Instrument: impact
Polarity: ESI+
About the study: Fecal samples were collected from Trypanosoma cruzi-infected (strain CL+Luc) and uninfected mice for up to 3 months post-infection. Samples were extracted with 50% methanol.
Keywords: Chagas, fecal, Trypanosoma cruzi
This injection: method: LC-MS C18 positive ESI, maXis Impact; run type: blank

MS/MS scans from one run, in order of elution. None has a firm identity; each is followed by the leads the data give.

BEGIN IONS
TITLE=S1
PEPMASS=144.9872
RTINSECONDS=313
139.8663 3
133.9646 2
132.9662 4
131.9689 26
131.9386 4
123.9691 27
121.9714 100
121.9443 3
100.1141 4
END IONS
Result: Reads as inorganic or metal-containing ion. (p = 0.80)

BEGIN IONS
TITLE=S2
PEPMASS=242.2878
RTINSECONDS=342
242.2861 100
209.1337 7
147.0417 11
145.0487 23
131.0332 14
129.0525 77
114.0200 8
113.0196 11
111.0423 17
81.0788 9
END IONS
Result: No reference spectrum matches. No formula scored well.

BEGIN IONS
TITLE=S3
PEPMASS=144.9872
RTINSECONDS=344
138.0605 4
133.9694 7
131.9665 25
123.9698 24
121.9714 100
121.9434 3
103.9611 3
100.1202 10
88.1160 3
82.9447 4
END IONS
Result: Reads as inorganic or metal-containing ion. (p = 0.80)

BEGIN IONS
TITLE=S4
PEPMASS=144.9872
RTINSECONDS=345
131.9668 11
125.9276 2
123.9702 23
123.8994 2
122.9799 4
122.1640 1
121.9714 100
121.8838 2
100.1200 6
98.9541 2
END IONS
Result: Reads as inorganic or metal-containing ion. (p = 0.80)

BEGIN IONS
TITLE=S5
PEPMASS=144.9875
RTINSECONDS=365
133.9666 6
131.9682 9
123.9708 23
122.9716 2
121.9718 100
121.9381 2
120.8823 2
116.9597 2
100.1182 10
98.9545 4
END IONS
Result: Reads as inorganic or metal-containing ion. (p = 0.80)

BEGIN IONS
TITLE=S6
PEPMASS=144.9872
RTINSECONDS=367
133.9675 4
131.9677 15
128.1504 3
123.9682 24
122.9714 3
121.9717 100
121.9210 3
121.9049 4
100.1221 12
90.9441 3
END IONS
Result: Reads as inorganic or metal-containing ion. (p = 0.80)

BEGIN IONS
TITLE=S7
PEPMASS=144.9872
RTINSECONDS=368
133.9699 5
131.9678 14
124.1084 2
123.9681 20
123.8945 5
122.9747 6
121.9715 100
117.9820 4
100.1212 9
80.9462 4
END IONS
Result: Reads as inorganic or metal-containing ion. (p = 0.80)

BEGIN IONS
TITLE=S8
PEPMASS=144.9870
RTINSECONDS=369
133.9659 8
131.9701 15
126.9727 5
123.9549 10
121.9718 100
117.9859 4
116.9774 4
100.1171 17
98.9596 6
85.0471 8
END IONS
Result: Reads as inorganic or metal-containing ion. This scan alone may not settle the call. (p = 0.77)

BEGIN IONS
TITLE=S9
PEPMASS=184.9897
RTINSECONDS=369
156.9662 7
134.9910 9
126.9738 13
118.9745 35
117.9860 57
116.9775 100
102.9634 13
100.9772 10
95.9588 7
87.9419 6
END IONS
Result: Reads as inorganic or metal-containing ion. (p = 0.80)

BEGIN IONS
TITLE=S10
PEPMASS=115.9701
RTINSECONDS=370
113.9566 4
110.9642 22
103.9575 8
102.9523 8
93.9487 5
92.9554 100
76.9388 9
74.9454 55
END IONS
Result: Reads as inorganic or metal-containing ion. (p = 0.80)

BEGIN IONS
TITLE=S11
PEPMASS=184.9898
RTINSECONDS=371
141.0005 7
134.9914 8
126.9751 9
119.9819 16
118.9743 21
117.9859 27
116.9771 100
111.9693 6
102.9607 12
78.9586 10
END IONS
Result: Reads as inorganic or metal-containing ion. This scan alone may not settle the call. (p = 0.78)

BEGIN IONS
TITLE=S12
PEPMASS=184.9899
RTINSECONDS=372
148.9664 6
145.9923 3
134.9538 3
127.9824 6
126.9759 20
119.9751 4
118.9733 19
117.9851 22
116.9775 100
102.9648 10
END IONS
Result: Reads as inorganic or metal-containing ion. (p = 0.80)

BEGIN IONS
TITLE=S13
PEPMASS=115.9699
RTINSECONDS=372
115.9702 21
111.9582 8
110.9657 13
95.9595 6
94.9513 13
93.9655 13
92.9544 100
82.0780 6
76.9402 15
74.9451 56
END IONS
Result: Reads as inorganic or metal-containing ion. (p = 0.80)

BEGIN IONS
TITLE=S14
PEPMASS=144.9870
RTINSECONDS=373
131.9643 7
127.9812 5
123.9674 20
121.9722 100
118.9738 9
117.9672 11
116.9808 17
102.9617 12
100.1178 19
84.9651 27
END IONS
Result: Reads as inorganic or metal-containing ion. (p = 0.80)

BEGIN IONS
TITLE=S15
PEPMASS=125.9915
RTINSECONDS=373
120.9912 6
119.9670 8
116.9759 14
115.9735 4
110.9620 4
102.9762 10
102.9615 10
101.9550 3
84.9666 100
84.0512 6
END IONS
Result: Reads as inorganic or metal-containing ion. (p = 0.80)

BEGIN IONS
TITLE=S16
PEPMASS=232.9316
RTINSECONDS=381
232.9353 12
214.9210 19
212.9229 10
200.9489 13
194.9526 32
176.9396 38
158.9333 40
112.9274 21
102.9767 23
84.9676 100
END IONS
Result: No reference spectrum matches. No formula scored well. Mass differences fit H2O to 214.9210.

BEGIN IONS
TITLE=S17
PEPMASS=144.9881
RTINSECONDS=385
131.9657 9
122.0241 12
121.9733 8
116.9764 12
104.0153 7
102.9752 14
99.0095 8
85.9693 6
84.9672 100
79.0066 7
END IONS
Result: Reads as inorganic or metal-containing ion. (p = 0.80)

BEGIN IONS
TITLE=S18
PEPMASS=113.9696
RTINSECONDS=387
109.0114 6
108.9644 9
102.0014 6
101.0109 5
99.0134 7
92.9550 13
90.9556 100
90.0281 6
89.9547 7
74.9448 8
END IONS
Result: Reads as inorganic or metal-containing ion. (p = 0.80)

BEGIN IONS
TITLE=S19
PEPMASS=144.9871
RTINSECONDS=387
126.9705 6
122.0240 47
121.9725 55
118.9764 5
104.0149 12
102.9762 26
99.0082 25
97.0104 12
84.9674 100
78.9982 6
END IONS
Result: Reads as inorganic or metal-containing ion. (p = 0.80)

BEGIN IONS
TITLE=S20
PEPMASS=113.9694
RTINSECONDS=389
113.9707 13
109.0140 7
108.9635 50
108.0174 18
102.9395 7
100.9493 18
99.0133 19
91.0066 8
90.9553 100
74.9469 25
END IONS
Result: Reads as inorganic or metal-containing ion. This scan alone may not settle the call. (p = 0.74)

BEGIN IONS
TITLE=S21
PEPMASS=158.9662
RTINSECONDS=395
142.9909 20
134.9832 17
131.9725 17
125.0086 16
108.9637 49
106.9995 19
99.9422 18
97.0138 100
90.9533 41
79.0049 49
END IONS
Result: Reads as inorganic or metal-containing ion. This scan alone may not settle the call. (p = 0.53)

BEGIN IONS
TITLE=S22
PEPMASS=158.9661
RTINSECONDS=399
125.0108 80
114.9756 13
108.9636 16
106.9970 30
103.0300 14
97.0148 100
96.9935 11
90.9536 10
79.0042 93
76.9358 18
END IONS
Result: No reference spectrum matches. No formula scored well. Mass differences fit CO2 to 114.9756.

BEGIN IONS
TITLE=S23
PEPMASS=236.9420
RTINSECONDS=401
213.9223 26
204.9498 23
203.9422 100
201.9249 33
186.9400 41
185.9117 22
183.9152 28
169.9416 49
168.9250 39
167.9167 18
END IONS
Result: Reads as inorganic or metal-containing ion. This scan alone may not settle the call. (p = 0.78)

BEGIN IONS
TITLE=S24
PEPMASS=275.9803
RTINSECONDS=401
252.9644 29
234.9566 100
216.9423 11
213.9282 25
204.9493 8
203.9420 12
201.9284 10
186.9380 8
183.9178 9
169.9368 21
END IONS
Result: Reads as inorganic or metal-containing ion. This scan alone may not settle the call. (p = 0.73)

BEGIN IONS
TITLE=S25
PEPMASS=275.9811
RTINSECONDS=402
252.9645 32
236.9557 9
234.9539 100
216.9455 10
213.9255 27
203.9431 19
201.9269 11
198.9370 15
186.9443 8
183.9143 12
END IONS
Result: Reads as inorganic or metal-containing ion. This scan alone may not settle the call. (p = 0.74)

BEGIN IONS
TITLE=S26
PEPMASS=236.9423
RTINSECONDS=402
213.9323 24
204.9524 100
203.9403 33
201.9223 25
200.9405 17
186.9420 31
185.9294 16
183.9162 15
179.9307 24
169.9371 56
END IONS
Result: Reads as inorganic or metal-containing ion. (p = 0.80)

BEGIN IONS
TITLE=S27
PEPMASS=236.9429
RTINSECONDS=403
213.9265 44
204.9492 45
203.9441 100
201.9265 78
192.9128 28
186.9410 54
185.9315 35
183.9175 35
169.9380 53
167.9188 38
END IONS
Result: Reads as inorganic or metal-containing ion. (p = 0.80)

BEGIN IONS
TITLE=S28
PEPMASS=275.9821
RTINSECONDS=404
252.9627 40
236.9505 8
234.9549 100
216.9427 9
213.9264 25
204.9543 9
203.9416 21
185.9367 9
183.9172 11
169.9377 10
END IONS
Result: Reads as inorganic or metal-containing ion. This scan alone may not settle the call. (p = 0.75)

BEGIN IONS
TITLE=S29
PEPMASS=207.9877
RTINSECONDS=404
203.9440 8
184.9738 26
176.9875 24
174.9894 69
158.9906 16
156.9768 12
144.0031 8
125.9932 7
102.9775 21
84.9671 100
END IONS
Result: Reads as inorganic or metal-containing ion. (p = 0.80)

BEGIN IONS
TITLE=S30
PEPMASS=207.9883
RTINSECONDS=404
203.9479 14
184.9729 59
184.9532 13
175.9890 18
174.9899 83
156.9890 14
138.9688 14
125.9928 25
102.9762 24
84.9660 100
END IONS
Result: Reads as inorganic or metal-containing ion. (p = 0.80)

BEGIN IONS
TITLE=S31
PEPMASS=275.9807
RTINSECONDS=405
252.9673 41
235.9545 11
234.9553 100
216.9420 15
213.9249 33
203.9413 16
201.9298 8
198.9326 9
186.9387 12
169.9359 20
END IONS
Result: Reads as inorganic or metal-containing ion. This scan alone may not settle the call. (p = 0.77)

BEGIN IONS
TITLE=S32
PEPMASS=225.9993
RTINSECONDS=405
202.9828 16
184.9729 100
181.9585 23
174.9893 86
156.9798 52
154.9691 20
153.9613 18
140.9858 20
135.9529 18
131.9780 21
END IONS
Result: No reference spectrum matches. Ranked ion formulas (unconfirmed): C9H8NO2S2+, score 0.27.

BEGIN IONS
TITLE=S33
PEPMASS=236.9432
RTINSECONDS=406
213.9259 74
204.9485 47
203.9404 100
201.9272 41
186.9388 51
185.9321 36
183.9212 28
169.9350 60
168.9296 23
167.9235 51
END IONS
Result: Reads as inorganic or metal-containing ion. This scan alone may not settle the call. (p = 0.78)

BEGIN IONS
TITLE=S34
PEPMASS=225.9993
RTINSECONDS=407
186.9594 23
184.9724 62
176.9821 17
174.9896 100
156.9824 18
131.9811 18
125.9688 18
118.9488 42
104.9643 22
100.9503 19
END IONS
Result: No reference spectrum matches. Ranked ion formulas (unconfirmed): C9H8NO2S2+, score 0.29.
